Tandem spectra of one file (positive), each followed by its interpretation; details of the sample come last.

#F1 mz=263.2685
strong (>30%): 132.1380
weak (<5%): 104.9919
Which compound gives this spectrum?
Ion formula probably C14H35N2O2+. Confidence 0.74. Retention time: 1529 s.
Fragment ions: 132.1380 = C7H18NO+ (loss of C7H17NO)

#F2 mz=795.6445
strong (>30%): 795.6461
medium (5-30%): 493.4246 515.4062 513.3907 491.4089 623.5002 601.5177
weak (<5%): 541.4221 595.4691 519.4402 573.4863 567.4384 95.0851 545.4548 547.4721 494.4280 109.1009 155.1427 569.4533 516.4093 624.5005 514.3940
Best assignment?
Ion formula probably C49H88NaO6+. Retention time: 1570 s.
Fragment ions: 95.0851 = C7H11+; 109.1009 = C8H13+; 155.1427 = C10H19O+; 491.4089 = C31H55O4+; 493.4246 = C31H57O4+; 519.4402 = C33H59O4+; 547.4721 = C35H63O4+; 567.4384 = C35H60NaO4+; 595.4691 = C37H64NaO4+; 623.5002 = C39H68NaO4+ (loss of C10H20O2); 795.6461 = C49H88NaO6+ precursor

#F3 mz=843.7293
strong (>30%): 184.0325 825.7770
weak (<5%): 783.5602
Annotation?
The ion is C49H100N2O6P+. This scan alone may not settle the call. Retention time: 1510 s.

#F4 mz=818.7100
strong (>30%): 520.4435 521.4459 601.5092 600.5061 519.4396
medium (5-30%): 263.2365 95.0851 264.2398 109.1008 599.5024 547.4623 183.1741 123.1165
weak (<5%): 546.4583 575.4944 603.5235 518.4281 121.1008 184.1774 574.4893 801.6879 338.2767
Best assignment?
Ion formula probably C51H94NO6+. What was isolated is the M+2 isotope of that ion. Retention time: 1573 s.

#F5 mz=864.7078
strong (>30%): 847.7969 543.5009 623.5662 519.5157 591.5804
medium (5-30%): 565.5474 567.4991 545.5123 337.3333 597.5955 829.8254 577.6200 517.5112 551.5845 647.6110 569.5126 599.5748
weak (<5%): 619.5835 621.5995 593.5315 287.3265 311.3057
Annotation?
The ion is C55H94NO6+. This scan alone may not settle the call. Retention time: 1548 s.

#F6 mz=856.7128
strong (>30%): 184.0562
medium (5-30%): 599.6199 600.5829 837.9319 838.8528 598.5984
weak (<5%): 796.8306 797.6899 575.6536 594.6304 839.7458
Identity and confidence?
Ion formula probably C50H99NO7P+. This scan alone may not settle the call. Retention time: 1501 s.

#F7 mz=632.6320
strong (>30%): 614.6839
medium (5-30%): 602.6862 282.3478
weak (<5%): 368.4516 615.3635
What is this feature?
Ion formula probably C42H82NO2+. This scan alone may not settle the call. Some main peaks are unassigned, so the spectrum may be mixed. Retention time: 1521 s.

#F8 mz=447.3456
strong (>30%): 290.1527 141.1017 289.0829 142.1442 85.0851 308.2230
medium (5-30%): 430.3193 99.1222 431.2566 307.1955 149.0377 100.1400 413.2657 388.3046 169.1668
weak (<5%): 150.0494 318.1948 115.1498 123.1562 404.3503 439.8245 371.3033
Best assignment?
Ion formula probably C28H47O4+. This scan alone may not settle the call. Some main peaks are unassigned, so the spectrum may be mixed. Retention time: 1543 s.

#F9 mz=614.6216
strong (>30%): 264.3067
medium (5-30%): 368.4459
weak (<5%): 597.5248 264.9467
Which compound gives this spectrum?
Ion formula probably C42H80NO+. Another ion of the same compound would help confirm this. Some main peaks are unassigned, so the spectrum may be mixed. Retention time: 1524 s.

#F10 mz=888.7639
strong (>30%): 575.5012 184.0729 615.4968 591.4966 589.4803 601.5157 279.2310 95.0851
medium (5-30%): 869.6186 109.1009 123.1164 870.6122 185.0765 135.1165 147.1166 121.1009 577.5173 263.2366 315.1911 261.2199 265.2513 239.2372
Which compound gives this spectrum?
Low-mass fragments fit 147.1166 C11H15+, 135.1165 C10H15+, 123.1164 C9H15+, 121.1009 C9H13+, 109.1009 C8H13+, 95.0851 C7H11+. Retention time: 1525 s.

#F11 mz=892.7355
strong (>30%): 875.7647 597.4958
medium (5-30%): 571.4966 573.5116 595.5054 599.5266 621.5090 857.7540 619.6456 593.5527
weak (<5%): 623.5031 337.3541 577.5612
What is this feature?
Ion formula probably C57H98NO6+. This scan alone may not settle the call. Confidence 0.78. Retention time: 1573 s.
Fragment ions: 571.4966 = C37H65NO3+•; 573.5116 = C37H67NO3+•; 595.5054 = C40H67O3+; 599.5266 = C39H69NO3+•; 621.5090 = C38H69O6+; 623.5031 = C41H67O4+

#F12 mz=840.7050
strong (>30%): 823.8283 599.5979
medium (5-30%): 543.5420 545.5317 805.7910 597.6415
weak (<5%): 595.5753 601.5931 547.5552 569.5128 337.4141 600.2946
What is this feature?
Ion formula probably C53H94NO6+. This scan alone may not settle the call. Retention time: 1554 s.

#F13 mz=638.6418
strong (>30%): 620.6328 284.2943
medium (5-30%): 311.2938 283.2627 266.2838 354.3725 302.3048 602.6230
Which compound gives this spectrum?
Likely the lipid Cer 41:0;O2 (C41H83NO3, [M+H]+). Confidence 0.81. Retention time: 1517 s.
Fragment ions: 266.2838 = C18H36N+; 283.2627 = C18H35O2+; 284.2943 = C18H38NO+; 302.3048 = C18H40NO2+; 311.2938 = C20H39O2+; 354.3725 = C23H48NO+; 602.6230 = C41H80NO+ (loss of 2 H2O); 620.6328 = C41H82NO2+ (loss of H2O)

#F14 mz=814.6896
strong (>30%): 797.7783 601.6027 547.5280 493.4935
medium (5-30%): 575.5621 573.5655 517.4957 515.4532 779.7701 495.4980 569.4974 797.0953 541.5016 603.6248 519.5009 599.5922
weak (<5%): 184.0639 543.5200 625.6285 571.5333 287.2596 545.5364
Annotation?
Ion formula probably C51H92NO6+. This scan alone may not settle the call. Retention time: 1564 s.

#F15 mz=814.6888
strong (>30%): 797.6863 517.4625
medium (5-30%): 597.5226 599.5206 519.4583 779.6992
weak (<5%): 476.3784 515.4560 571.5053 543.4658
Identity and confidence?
Ion formula probably C51H92NO6+. Confidence 0.76. Retention time: 1542 s.
Fragment ions: 517.4625 = C34H61O3+; 519.4583 = C30H63O6+; 597.5226 = C40H69O3+; 599.5206 = C36H71O6+; 797.6863 = C51H91NO5+•

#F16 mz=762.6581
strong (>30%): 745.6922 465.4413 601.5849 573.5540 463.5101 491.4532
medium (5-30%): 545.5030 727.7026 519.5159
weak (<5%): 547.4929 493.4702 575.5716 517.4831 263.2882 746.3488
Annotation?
The ion is C47H88NO6+. This scan alone may not settle the call. Retention time: 1528 s.

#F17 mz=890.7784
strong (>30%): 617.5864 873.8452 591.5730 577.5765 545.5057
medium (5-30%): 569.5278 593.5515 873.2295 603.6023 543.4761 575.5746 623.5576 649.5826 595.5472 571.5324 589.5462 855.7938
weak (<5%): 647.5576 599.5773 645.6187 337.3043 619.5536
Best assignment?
Ion formula probably C55H104NO7+. Class: Glycerolipids. This scan alone may not settle the call. Confidence 0.90. Retention time: 1557 s.
Fragment ions: 543.4761 = C36H63O3+; 569.5278 = C39H69O2+; 575.5746 = C39H75O2+; 593.5515 = C38H73O4+; 617.5864 = C41H77O3+; 623.5576 = C39H75O5+

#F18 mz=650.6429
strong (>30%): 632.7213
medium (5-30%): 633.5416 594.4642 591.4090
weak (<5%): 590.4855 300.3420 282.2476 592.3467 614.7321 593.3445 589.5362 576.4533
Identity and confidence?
Ion formula probably C42H84NO3+. Another ion of the same compound would help confirm this. Retention time: 1514 s.

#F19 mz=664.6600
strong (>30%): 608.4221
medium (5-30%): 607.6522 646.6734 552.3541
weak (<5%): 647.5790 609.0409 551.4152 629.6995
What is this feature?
Ion formula probably C43H86NO3+. This scan alone may not settle the call. Some main peaks are unassigned, so the spectrum may be mixed. Retention time: 1544 s.

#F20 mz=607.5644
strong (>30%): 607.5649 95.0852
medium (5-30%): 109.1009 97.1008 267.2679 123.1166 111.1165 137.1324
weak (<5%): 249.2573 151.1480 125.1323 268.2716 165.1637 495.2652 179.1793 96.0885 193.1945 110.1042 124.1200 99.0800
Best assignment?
The ion is C39H75O4+. Confidence 1.00. Retention time: 1504 s.
Fragment ions: 95.0852 = C7H11+; 97.1008 = C7H13+; 109.1009 = C8H13+; 111.1165 = C8H15+; 123.1166 = C9H15+; 125.1323 = C9H17+; 137.1324 = C10H17+; 151.1480 = C11H19+; 165.1637 = C12H21+; 179.1793 = C13H23+; 249.2573 = C18H33+; 267.2679 = C18H35O+; 607.5649 = C39H75O4+ precursor

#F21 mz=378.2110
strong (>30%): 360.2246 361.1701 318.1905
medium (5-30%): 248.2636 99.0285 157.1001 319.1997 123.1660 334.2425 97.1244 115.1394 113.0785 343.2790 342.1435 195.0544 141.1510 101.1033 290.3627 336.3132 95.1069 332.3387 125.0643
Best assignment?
Mass differences fit C2H4O2 to 318.1905. Low-mass fragments fit 157.1001 C12H13+. Retention time: 1545 s.

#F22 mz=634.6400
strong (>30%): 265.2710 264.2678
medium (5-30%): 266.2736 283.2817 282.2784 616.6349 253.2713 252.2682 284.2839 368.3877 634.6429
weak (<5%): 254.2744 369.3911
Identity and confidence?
Ion formula probably C42H82NO2+. What was isolated is the M+2 isotope of that ion. Retention time: 1522 s.

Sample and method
Organism or sample type: Homo sapiens
MS platform: LTQ Velos ETD
Study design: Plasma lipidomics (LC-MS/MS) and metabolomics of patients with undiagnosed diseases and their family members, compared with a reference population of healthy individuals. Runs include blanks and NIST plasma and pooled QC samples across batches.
Material: blood plasma
Method: LC-MS/MS lipidomics, positive mode
Dataset: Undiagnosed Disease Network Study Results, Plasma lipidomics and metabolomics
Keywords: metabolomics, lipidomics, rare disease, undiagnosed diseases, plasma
